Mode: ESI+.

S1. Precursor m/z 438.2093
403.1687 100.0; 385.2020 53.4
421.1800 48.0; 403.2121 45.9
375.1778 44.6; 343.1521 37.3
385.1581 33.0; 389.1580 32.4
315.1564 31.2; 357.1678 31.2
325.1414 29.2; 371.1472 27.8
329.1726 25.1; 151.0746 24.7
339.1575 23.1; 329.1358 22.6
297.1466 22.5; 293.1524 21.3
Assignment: Peaks explained: 389.1580 C21H25O7+, 375.1778 C21H27O6+, 343.1521 C20H23O5+. Ion C22H32NO8+, likely [M+NH4]+ of C22H28O8; structure open. RT 410 s.

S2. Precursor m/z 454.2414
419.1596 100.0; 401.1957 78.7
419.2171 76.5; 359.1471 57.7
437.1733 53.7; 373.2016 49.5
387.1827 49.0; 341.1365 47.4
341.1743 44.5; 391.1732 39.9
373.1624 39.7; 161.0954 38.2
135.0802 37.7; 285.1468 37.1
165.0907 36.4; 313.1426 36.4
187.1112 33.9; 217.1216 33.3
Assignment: Ion C23H36NO8+, likely [M+NH4]+ of C23H32O8; structure open. RT 396 s.

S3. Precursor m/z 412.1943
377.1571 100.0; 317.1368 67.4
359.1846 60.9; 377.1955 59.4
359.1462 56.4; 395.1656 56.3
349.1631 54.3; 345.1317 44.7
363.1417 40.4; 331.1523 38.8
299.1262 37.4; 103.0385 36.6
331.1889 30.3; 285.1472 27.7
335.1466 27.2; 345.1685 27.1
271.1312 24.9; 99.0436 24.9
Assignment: Ion C20H30NO8+, likely [M+NH4]+ of C20H26O8; structure open. A better scan would help confirm this. RT 381 s.

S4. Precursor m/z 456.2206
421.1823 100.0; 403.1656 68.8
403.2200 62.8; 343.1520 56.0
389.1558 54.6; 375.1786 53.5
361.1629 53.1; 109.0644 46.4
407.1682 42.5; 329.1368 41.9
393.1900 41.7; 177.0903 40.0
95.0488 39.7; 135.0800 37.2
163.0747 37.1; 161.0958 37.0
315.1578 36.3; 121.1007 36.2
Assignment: Tentative composition C22H34NO9+. RT 402 s.

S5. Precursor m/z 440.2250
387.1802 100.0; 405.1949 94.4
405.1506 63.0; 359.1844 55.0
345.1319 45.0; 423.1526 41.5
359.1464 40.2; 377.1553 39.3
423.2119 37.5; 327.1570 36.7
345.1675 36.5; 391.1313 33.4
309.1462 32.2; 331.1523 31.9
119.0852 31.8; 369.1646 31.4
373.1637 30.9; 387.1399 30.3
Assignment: Assigned ions: 359.1844 C21H27O5+, 359.1464 C20H23O6+, 345.1675 C20H25O5+, 345.1319 C19H21O6+, 327.1570 C20H23O4+, 309.1462 C20H21O3+. Ion C22H34NO8+, likely [M+NH4]+ of C22H30O8; structure open. RT 381 s.

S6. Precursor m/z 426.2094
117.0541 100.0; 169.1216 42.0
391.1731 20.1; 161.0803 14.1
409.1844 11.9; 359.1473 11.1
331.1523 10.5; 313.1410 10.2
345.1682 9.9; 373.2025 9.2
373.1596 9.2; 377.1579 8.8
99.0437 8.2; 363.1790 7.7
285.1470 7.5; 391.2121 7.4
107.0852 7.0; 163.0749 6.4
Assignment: Ion C21H32NO8+, likely [M+NH4]+ of C21H28O8; structure open. RT 410 s.

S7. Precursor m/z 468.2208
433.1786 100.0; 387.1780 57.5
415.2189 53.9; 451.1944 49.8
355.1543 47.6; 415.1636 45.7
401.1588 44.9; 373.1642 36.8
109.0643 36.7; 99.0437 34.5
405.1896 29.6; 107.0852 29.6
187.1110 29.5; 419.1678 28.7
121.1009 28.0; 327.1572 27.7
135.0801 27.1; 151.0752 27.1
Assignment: Ion formula C23H34NO9+; adduct and structure open. RT 392 s.

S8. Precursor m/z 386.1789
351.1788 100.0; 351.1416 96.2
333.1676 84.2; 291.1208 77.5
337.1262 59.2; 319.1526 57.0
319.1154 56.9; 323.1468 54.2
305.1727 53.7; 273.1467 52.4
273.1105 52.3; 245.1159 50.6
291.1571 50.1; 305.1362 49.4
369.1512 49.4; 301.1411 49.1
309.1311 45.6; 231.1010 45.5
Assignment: Assigned ions: 351.1416 C18H23O7+, 291.1208 C16H19O5+. Ion C18H28NO8+, likely [M+NH4]+ of C18H24O8; structure open. RT 378 s.

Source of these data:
Source given for the study: environmental samples
Mass spectrometer: Q Exactive
Sample metadata: method: C18 reverse phase, positive mode, Q Exactive; extract: solid phase extraction (PPL), methanol; material: soil dissolved organic matter
Dataset: Soil DOM
Repository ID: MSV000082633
